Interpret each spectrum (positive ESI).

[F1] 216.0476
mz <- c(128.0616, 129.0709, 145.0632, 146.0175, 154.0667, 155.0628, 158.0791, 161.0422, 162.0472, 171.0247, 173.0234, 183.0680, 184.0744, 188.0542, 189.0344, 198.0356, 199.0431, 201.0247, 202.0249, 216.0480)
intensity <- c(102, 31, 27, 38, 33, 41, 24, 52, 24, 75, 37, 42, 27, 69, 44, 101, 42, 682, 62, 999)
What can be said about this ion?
C12H10NOS+; most likely C12H9NOS as [M+H]+. No structure assigned. This scan alone may not settle the call. (p = 0.75). Elutes at 4.3 min.
Peak assignments: 216.0480 = C12H10NOS+ (precursor) | 201.0247 = C11H7NOS+• | 161.0422 = C10H9S+ loss of C2HNO | 129.0709 = C10H9+ loss of C2HNOS | 128.0616 = C10H8+•

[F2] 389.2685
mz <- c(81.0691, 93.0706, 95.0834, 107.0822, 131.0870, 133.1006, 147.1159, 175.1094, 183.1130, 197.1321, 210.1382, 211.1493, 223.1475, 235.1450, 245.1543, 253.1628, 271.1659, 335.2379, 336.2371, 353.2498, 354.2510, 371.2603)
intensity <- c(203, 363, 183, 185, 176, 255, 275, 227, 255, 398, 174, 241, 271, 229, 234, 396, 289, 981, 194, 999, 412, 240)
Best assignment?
C24H37O4+; most likely C24H36O4 as [M+H]+. No structure assigned. Elutes at 4.4 min.

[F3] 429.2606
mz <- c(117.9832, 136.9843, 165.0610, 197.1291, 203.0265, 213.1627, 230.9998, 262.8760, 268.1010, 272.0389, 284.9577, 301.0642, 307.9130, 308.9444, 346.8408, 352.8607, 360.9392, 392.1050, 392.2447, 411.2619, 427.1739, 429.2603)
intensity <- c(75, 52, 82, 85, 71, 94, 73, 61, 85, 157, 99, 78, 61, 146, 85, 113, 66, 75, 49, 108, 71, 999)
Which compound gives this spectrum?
The ion is C24H38NaO5+. This scan alone may not settle the call. Elutes at 4.4 min.

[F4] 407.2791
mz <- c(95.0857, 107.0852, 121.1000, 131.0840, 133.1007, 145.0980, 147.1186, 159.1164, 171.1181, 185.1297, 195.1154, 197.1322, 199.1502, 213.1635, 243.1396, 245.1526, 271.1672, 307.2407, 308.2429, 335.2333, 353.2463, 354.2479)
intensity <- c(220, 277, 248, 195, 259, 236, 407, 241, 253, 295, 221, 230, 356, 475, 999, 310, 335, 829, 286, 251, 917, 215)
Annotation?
The ion is C24H39O5+. This scan alone may not settle the call. Elutes at 4.5 min.

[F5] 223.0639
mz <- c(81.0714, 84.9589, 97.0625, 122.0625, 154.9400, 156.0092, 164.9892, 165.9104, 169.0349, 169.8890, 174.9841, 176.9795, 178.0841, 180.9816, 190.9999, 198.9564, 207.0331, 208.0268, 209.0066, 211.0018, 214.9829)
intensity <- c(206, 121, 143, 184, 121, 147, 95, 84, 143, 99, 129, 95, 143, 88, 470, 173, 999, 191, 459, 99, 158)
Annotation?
Best ion formula, uncertain: C9H19S3+. This scan alone may not settle the call. Much of the strong signal is not assigned to this ion. Elutes at 4.5 min.

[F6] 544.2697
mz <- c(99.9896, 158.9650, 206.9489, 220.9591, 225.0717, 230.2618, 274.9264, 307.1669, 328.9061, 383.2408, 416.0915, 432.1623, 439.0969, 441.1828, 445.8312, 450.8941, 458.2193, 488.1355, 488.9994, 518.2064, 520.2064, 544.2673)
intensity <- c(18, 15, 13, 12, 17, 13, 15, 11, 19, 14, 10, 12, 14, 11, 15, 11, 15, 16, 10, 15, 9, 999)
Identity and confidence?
Best ion formula, uncertain: C31H39NNaO6+. This scan alone may not settle the call. Elutes at 4.8 min.

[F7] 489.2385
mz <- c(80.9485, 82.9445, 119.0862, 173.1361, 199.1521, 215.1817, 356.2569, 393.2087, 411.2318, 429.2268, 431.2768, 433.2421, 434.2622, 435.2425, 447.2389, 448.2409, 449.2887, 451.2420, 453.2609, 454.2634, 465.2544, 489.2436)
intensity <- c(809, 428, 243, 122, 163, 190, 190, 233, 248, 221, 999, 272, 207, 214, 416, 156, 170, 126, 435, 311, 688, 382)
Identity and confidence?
Neutral losses: HCl to 453.2609. Fragments with one fitting formula: 119.0862 C9H11+. Elutes at 4.9 min.

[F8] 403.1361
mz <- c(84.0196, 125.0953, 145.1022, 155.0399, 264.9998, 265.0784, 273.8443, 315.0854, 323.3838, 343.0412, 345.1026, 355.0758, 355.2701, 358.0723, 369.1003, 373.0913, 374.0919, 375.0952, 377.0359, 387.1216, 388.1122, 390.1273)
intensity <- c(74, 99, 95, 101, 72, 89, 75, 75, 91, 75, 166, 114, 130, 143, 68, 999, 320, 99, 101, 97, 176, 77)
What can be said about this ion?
Best ion formula, uncertain: C19H24NaO8+. Elutes at 5.0 min.

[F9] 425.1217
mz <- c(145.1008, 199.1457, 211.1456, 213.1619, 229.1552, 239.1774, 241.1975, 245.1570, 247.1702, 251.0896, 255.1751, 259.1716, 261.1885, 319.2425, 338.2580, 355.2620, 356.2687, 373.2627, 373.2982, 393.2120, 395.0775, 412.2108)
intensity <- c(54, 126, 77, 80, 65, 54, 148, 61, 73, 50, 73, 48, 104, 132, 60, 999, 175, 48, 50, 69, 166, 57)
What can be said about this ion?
Best ion formula, uncertain: C21H22NaO8+. This scan alone may not settle the call. Much of the strong signal is not assigned to this ion. Elutes at 5.0 min.

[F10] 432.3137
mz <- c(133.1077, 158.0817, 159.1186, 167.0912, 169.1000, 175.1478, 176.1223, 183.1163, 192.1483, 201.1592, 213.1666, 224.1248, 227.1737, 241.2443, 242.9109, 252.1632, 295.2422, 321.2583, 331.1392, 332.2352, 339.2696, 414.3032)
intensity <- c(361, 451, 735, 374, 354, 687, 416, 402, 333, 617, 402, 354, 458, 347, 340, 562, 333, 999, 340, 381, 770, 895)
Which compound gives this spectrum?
Neutral losses: H2O to 414.3032. Fragments with one fitting formula: 158.0817 C7H12NO3+. Elutes at 5.1 min.

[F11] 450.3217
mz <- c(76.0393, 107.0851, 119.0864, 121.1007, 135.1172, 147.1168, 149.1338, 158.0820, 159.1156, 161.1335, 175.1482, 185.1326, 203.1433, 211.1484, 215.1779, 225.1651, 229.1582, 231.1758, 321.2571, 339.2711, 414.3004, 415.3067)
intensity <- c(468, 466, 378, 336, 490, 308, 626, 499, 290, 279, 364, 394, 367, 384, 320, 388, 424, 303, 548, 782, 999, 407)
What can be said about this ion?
C26H44NO5+; most likely C26H43NO5 as [M+H]+. No structure assigned. Class: Steroids and steroid derivatives. This scan alone may not settle the call. (p = 0.73). Elutes at 5.1 min.
Structure candidates for C26H43NO5 [M+H]+, most likely first: glycodeoxycholic acid, CC(CCC(=O)NCC(=O)O)C1CCC2C3CCC4CC(O)CCC4(C)C3CC(O)C12C 24% | CC(CCC(=O)NCC(=O)O)C1CCC2C3C(O)CC4C(O)CCCC4(C)C3CCC12C 3% | not listed 73%
Peak assignments: 414.3004 = C26H40NO3+ loss of 2 H2O | 321.2571 = C24H33+ loss of C2H11NO5 | 229.1582 = C16H21O+ | 211.1484 = C16H19+ | 203.1433 = C14H19O+ | 185.1326 = C14H17+ | 175.1482 = C13H19+ | 161.1335 = C12H17+ | 158.0820 = C7H12NO3+ | 147.1168 = C11H15+ | 135.1172 = C10H15+ | 121.1007 = C9H13+ | 119.0864 = C9H11+ | 107.0851 = C8H11+ | 76.0393 = C2H6NO2+

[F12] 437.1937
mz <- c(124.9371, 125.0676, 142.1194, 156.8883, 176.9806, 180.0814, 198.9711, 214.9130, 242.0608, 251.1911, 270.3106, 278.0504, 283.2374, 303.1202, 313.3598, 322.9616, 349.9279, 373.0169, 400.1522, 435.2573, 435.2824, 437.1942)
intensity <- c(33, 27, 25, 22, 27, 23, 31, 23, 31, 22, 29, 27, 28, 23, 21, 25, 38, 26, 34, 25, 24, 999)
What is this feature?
Best ion formula, uncertain: C24H30NaO6+. This scan alone may not settle the call. Elutes at 5.5 min.

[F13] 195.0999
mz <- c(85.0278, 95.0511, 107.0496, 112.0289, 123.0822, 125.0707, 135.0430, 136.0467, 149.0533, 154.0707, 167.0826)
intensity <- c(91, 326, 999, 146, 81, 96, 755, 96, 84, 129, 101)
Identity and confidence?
Best ion formula, uncertain: C9H16NaO3+. This scan alone may not settle the call. Elutes at 5.5 min.

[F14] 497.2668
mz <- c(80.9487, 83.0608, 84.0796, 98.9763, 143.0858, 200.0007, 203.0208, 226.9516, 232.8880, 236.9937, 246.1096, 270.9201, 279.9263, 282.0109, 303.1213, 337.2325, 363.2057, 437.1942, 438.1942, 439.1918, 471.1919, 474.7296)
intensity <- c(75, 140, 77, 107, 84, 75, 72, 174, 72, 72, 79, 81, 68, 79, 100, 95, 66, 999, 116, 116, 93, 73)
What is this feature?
Neutral losses: C3H9N to 438.1942. Fragments with one fitting formula: 143.0858 C11H11+, 83.0608 C4H7N2+. Elutes at 5.5 min.

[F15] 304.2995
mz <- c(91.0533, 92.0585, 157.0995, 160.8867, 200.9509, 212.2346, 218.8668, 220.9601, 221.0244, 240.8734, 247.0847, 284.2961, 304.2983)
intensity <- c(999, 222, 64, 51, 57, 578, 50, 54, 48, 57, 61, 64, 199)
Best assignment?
[M]+ of C21H38N; probably Benzododecinium, CCCCCCCCCCCC[N+](C)(C)Cc1ccccc1 or a near isomer. Class: Benzene and substituted derivatives. This scan alone may not settle the call. (p = 0.87). Elutes at 5.6 min.
Structure candidates for C21H38N [M]+, most likely first: Benzododecinium, CCCCCCCCCCCC[N+](C)(C)Cc1ccccc1 87% | not listed 13%
Peak assignments: 304.2983 = C21H38N+ (precursor) | 91.0533 = C7H7+

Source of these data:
Organism: Cutibacterium acnes
Acquired on: maXis
Medium: fecal culture medium with bile salts
Time: 72 h anaerobic incubation
Material: bacterial culture
Method: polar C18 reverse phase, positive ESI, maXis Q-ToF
Strain: Propionibacterium acnes HL020PA1
Extract: methanol
Dataset: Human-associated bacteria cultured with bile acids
